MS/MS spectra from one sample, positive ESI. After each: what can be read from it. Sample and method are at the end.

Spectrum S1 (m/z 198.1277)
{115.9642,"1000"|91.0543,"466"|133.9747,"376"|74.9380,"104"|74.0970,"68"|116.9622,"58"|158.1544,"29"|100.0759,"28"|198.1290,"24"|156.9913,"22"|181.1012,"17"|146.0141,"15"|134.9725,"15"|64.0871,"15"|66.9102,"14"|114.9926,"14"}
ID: Ion formula C14H16N+; adduct and structure open. Much of the strong signal is not assigned to this ion. Observed at 7.3 min.

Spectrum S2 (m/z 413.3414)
{151.0755,"1000" (C9H11O2+)|191.1069,"549" (C12H15O2+)|177.0916,"264" (C11H13O2+)|413.3442,"209" (C28H45O2+ (precursor))|163.0760,"157" (C10H11O2+)|205.1231,"89" (C13H17O2+)|69.0705,"72" (C5H9+)|371.2988,"53"|255.8801,"52"|95.0856,"52" (C7H11+)|161.0598,"51" (C10H9O2+)|240.8518,"50"|359.3517,"49"|116.9625,"48"|175.0749,"47" (C11H11O2+)|217.1233,"46" (C14H17O2+)|332.2673,"45"|340.2791,"42"|90.9767,"42"|203.1076,"42" (C13H15O2+)|192.1095,"40"}
ID: [M+H]+ of C28H44O2; a weak lead is CC(C)=CCCC(C)CCCC(C)=CCCC1(C)CCc2cc(O)c(C)c(C)c2O1 or something close to it. Class: Prenol lipids. Estimated probability 0.52. Observed at 7.3 min.
Candidates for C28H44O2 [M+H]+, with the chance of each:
- CC(C)=CCCC(C)CCCC(C)=CCCC1(C)CCc2cc(O)c(C)c(C)c2O1, p=25%
- CC(=CCCC1(C)CCc2c(C)c(O)cc(C)c2O1)CCC=C(C)CCCC(C)C, p=20%
- C=CC(C(C)CCC=C(C)CCCC(C)C)C1(C)CCc2c(C)c(O)cc(C)c2O1, p=3%
- something else, p=52%

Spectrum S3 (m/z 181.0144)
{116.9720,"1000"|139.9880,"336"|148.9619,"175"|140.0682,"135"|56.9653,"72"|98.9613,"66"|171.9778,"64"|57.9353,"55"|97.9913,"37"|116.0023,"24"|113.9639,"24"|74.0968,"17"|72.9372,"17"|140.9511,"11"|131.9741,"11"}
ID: Reads as inorganic or metal-containing ion. Estimated probability 0.80. Observed at 7.3 min.

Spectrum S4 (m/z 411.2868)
{411.2870,"1000" (C25H40NaO3+ (precursor))|327.2298,"193" (C20H32NaO2+ (C5H8O lost))|259.1667,"176" (C15H24NaO2+)|80.9481,"81"|90.9767,"24"|216.9220,"23"|69.0701,"17" (C5H9+)|67.9588,"17"}
ID: Tentative composition C25H40NaO3+. This scan alone may not settle the call. Estimated probability 0.79. Observed at 7.4 min.

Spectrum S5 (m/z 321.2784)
{303.2678,"1000" (C21H35O+ (H2O lost))|321.2796,"710" (C21H37O2+ (precursor))|179.1432,"703" (C12H19O+)|184.8894,"575"|123.0804,"377" (C8H11O+)|149.0964,"184" (C10H13O+)|265.1799,"168"|191.1435,"125" (C13H19O+)|83.0856,"121" (C6H11+)|163.1120,"116" (C11H15O+)|95.0856,"101" (C7H11+)|120.1304,"80"|286.9377,"78"|109.1010,"76" (C8H13+)|240.1704,"75"|181.2006,"72"|64.9779,"64"}
ID: Ion C21H37O2+, likely [M+H]+ of C21H36O2; structure open. Estimated probability 0.83. Observed at 7.4 min.

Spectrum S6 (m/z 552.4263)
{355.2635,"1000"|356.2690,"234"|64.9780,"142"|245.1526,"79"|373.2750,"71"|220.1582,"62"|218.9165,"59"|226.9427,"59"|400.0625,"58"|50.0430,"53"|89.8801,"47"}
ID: Ion formula C32H58NO6+; adduct and structure open. This scan alone may not settle the call. Much of the strong signal is not assigned to this ion. Observed at 7.4 min.

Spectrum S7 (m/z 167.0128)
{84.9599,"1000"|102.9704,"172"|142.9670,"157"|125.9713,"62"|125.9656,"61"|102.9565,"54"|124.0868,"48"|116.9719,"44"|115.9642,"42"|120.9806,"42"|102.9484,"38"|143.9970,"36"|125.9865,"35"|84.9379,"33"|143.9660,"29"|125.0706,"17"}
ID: Reads as inorganic or metal-containing ion. Estimated probability 0.80. Observed at 7.5 min.

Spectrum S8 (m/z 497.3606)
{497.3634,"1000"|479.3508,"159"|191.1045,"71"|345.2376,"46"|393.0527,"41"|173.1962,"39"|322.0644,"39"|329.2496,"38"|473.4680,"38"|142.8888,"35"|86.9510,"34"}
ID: Tentative composition C30H50NaO4+. Observed at 7.5 min.

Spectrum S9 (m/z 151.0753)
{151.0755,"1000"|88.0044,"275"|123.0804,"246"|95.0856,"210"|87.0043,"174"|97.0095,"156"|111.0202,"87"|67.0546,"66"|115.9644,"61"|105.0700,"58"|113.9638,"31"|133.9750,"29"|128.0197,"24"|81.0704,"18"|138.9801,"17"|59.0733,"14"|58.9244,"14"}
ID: Ion formula C9H11O2+; adduct and structure open. This scan alone may not settle the call. Observed at 7.6 min.

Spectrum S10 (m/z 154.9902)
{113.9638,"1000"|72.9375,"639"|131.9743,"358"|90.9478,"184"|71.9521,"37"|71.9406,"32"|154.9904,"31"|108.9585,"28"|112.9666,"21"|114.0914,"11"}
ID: Reads as inorganic or metal-containing ion. Estimated probability 0.80. Observed at 7.6 min.

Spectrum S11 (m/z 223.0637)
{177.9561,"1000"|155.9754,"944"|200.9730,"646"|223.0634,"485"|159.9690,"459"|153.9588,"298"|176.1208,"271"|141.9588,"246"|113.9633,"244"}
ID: Reads as inorganic or metal-containing ion. Estimated probability 0.80. Observed at 7.6 min.

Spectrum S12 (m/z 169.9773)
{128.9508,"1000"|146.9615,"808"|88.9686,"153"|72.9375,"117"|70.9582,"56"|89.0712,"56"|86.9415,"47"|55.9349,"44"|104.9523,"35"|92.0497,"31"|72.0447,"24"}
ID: Reads as inorganic or metal-containing ion. Estimated probability 0.80. Observed at 7.6 min.

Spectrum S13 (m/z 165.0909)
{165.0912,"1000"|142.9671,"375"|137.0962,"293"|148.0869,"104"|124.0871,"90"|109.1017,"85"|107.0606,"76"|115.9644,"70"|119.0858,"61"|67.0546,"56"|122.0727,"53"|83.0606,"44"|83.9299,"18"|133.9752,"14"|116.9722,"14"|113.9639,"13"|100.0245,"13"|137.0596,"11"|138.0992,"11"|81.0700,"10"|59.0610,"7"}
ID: Ion C10H13O2+, likely [M+H]+ of C10H12O2; structure open. Observed at 7.7 min.

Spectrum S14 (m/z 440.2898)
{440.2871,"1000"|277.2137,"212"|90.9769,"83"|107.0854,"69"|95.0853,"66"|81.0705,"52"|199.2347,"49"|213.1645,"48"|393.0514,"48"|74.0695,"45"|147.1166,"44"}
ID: Small ions: 147.1166 C11H15+, 107.0854 C8H11+, 95.0853 C7H11+, 81.0705 C6H9+. Observed at 7.7 min.

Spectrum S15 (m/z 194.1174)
{194.1177,"1000" (C11H16NO2+ (precursor))|135.0441,"613" (C8H7O2+ (C3H9N lost))|58.0656,"187" (C3H8N+)|111.9683,"83"|112.9670,"61"|129.9790,"47"|71.9522,"41"|148.9767,"32"|107.0491,"30" (C7H7O+ (C4H9NO lost))|130.9774,"27"|136.0477,"15"|130.9663,"14"|111.9844,"14"|130.9886,"12"|70.9422,"12"|112.9785,"9"|71.9405,"7"}
ID: Ion C11H16NO2+, likely [M]+ of C11H16NO2; structure open. Estimated probability 0.74. Observed at 7.7 min.
Candidates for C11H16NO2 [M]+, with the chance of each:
- (4-carboxyphenyl)methyl-trimethylazanium, C[N+](C)(C)Cc1ccc(C(=O)O)cc1, p=53%
- something else, p=47%

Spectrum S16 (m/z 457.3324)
{165.0914,"1000" (C10H13O2+)|184.8890,"683"|252.8762,"359"|95.0854,"128" (C7H11+)|141.0730,"124"|205.1220,"117" (C13H17O2+)|81.0702,"103" (C6H9+)|109.1014,"87" (C8H13+)|128.9067,"86"|191.1075,"85" (C12H15O2+)|358.2458,"81"|107.0857,"75" (C8H11+)|124.9347,"74"|52.9048,"62"}
ID: Ion C29H45O4+, likely [M+H]+ of C29H44O4; structure open. Estimated probability 0.75. Observed at 7.7 min.
Candidates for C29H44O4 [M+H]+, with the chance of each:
- CC(=CCCC(C)=CCCC1(C)CCc2c(C)c(O)c(C)c(C)c2O1)CCC=C(CO)CO, p=14%
- CC(=CCCC1(C)CCc2c(C)c(O)c(C)c(C)c2O1)CCC=C(C)CCCC(C)C(=O)O (in silico), p=13%
- something else, p=73%

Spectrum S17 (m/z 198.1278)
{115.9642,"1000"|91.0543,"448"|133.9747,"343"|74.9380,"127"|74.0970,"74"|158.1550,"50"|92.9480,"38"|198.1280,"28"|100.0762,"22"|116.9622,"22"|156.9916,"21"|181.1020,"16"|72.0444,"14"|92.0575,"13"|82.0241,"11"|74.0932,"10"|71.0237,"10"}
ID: Ion formula C14H16N+; adduct and structure open. Much of the strong signal is not assigned to this ion. Observed at 7.8 min.

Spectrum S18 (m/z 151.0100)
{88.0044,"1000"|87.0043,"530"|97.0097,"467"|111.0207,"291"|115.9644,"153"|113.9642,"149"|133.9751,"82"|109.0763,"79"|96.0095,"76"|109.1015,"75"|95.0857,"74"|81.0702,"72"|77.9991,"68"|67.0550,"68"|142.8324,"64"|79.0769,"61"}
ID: Unknown. Observed at 7.8 min.

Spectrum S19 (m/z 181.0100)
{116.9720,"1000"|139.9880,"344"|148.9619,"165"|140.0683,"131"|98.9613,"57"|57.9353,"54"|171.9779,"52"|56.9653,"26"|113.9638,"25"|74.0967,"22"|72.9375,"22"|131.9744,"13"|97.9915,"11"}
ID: Reads as inorganic or metal-containing ion. Estimated probability 0.80. Observed at 7.8 min.

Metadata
Source: Rattus norvegicus
Acquired on: Q Exactive
Preparation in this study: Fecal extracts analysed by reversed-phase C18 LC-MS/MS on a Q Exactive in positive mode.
Material: feces
Setting: normal light-dark cycle
Treatment: prebiotic diet
Project: ONR Primary - Rat - fecal
Tags: ONR, Stool, metabolomics, sleep, GNPS
